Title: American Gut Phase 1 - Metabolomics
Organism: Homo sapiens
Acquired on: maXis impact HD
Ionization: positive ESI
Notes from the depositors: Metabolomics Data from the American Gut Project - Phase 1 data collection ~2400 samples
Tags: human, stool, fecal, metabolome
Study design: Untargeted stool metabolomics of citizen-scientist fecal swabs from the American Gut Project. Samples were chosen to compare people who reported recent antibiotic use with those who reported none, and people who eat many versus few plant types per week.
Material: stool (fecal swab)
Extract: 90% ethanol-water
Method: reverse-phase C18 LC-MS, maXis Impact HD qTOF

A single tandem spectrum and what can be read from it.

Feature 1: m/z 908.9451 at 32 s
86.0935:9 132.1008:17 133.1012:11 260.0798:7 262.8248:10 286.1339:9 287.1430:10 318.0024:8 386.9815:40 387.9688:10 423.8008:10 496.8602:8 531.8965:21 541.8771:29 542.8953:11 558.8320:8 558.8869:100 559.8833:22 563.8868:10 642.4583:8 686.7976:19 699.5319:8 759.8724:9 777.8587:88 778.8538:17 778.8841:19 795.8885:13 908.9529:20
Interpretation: Formula: undetermined. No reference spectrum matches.
